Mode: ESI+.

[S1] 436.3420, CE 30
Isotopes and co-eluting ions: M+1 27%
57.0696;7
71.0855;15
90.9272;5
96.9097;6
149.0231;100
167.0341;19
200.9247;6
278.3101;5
C26H46NO4+; most likely C26H42O4 as [M+NH4]+. No structure assigned. tR 16.0 min.
Annotated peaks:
- 57.0696 = C4H9+
- 71.0855 = C5H11+
- 149.0231 = C8H5O3+
- 167.0341 = C8H7O4+
Ranked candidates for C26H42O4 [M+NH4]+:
- Dinonyl phthalate, CCCCCCCCCOC(=O)c1ccccc1C(=O)OCCCCCCCCC (0.11)
- Octyl decyl phthalate, CCCCCCCCCCOC(=O)c1ccccc1C(=O)OCCCCCCCC (0.05)
- 1-O-heptyl 2-O-undecyl benzene-1,2-dicarboxylate, CCCCCCCCCCCOC(=O)c1ccccc1C(=O)OCCCCCCC (0.04)
- bis(2-ethylheptyl) benzene-1,2-dicarboxylate, CCCCCC(CC)COC(=O)c1ccccc1C(=O)OCC(CC)CCCCC (0.03)
- other (0.77)

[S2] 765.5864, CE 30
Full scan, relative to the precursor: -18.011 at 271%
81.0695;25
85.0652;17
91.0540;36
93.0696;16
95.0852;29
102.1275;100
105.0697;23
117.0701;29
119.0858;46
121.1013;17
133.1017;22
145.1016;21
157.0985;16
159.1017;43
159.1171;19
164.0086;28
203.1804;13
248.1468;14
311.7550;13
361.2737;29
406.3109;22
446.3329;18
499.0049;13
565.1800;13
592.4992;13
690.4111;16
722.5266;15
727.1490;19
Best ion formula, uncertain: C48H78NO6+. Class: Glycerolipids. The selected precursor is its M+1 isotope peak. tR 16.0 min.

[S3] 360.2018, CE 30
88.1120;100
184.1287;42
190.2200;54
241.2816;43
Best ion formula, uncertain: C17H30NO7+. Another ion of the same compound would help confirm this. Some main peaks are unassigned, so the spectrum may be mixed. The spectrum may be mixed. tR 16.0 min.

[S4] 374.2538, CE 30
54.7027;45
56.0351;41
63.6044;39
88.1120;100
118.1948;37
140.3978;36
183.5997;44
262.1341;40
Best ion formula, uncertain: C19H36NO6+. A better scan would help confirm this. Some main peaks are unassigned, so the spectrum may be mixed. The spectrum may be mixed. tR 16.0 min.

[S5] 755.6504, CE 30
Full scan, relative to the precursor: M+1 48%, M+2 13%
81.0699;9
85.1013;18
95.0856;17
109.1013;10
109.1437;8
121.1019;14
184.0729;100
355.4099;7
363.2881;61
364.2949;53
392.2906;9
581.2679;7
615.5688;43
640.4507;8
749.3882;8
By mass alone: 109.1013 C8H13+, 95.0856 C7H11+, 85.1013 C6H13+, 81.0699 C6H9+. tR 16.0 min.

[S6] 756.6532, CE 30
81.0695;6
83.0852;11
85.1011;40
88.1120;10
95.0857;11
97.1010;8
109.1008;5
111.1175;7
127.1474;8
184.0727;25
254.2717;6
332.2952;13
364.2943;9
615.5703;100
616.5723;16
By mass alone: 109.1008 C8H13+, 97.1010 C7H13+, 95.0857 C7H11+, 88.1120 C5H14N+, 85.1011 C6H13+, 83.0852 C6H11+, 81.0695 C6H9+. The spectrum may be mixed. tR 16.0 min.

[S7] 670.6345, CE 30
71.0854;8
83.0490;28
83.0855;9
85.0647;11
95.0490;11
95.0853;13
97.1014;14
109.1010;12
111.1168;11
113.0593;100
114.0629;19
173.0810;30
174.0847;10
C41H84NO5+; most likely C41H80O5 as [M+NH4]+. No structure assigned. The spectrum may be mixed. tR 16.0 min.
Annotated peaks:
- 71.0854 = C5H11+
- 83.0490 = C5H7O+
- 83.0855 = C6H11+
- 85.0647 = C5H9O+
- 95.0490 = C6H7O+
- 95.0853 = C7H11+
- 97.1014 = C7H13+
- 109.1010 = C8H13+
- 111.1168 = C8H15+
- 113.0593 = C6H9O2+
- 173.0810 = C8H13O4+

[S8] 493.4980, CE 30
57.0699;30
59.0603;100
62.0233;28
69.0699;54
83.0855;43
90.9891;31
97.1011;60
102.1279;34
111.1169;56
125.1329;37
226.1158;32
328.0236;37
Best ion formula, uncertain: C33H65O2+. May be an in-source fragment. The spectrum may be mixed. tR 16.0 min.
Annotated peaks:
- 57.0699 = C4H9+
- 69.0699 = C5H9+
- 83.0855 = C6H11+
- 97.1011 = C7H13+
- 111.1169 = C8H15+
- 125.1329 = C9H17+

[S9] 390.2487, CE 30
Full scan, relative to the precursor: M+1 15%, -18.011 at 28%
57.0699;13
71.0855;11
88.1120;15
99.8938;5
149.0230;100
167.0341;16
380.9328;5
By mass alone: 88.1120 C5H14N+, 71.0855 C5H11+, 57.0699 C4H9+. tR 16.0 min.

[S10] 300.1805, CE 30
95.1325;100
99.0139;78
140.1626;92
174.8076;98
Best ion formula, uncertain: C15H26NO5+. Another ion of the same compound would help confirm this. Some main peaks are unassigned, so the spectrum may be mixed. The spectrum may be mixed. tR 16.0 min.

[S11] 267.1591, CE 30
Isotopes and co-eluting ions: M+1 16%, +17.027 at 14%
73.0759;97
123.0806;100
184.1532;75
Best ion formula, uncertain: C15H23O4+. tR 16.0 min.

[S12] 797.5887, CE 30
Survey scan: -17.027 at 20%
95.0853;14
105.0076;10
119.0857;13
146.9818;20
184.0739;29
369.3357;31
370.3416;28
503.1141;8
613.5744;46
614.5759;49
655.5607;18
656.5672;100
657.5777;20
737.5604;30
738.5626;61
Composition C45H83NO8P+; not identified further. The selected precursor is its M+1 isotope peak. tR 16.0 min.

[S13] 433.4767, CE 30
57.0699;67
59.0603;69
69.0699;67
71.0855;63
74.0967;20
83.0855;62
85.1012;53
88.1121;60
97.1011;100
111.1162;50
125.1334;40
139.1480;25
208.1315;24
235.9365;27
By mass alone: 139.1480 C10H19+, 111.1162 C8H15+, 97.1011 C7H13+, 88.1121 C5H14N+, 85.1012 C6H13+, 83.0855 C6H11+, 74.0967 C4H12N+, 71.0855 C5H11+, 69.0699 C5H9+, 59.0603 C2H7N2+, 57.0699 C4H9+. The spectrum may be mixed. tR 16.0 min.

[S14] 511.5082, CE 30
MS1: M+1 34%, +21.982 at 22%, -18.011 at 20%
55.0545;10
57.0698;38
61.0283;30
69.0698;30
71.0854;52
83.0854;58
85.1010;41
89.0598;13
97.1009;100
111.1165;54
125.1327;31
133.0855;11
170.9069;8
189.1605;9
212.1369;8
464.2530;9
C33H67O3+; most likely C33H66O3 as [M+H]+. No structure assigned. tR 16.0 min.
Annotated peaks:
- 55.0545 = C4H7+
- 57.0698 = C4H9+
- 61.0283 = C2H5O2+
- 69.0698 = C5H9+
- 71.0854 = C5H11+
- 83.0854 = C6H11+
- 85.1010 = C6H13+
- 97.1009 = C7H13+
- 111.1165 = C8H15+
- 125.1327 = C9H17+

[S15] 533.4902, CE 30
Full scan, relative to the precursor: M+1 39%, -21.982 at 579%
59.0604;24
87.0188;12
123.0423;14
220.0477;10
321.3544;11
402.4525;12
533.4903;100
Best ion formula, uncertain: C33H66NaO3+. Another ion of the same compound would help confirm this. tR 16.0 min.

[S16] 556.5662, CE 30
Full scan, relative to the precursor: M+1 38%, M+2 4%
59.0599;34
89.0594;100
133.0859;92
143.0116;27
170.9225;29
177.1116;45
Best ion formula, uncertain: C35H74NO3+. tR 16.0 min.
Ranked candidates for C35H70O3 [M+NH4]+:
- 35-hydroxypentatriacontanoic acid, O=C(O)CCCCCCCCCCCCCCCCCCCCCCCCCCCCCCCCCCO (0.10)
- CCCCCCCCCCCCCCCCC(O)C(C)CC(C)CC(C)CC(C)CC(C)CC(C)C(=O)O (in silico) (0.04)
- CCCCCCCCCCCCCCCCCCCCCCCCCCCCCC(O)CCCC(=O)OC (in silico) (0.03)
- other (0.83)

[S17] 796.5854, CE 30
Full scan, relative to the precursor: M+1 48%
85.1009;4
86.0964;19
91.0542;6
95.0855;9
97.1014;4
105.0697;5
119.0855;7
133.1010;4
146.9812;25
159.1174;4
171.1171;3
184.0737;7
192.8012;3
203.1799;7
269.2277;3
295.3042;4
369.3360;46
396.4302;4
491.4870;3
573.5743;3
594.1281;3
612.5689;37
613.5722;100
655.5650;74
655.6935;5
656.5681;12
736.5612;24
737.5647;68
Composition C45H83NO8P+; not identified further. tR 16.0 min.

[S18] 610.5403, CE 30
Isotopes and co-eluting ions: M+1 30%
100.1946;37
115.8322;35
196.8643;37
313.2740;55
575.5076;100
Best ion formula, uncertain: C37H72NO5+. tR 16.0 min.

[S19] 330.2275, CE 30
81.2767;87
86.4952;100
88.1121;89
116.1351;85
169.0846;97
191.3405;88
Best ion formula, uncertain: C17H32NO5+. A better scan would help confirm this. Some main peaks are unassigned, so the spectrum may be mixed. The spectrum may be mixed. tR 16.0 min.

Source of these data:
Mass spectrometer: Thermo Orbitrap ID-X Tribrid
Run type: pooled QC
Method: positive mode lipidomics, C18
This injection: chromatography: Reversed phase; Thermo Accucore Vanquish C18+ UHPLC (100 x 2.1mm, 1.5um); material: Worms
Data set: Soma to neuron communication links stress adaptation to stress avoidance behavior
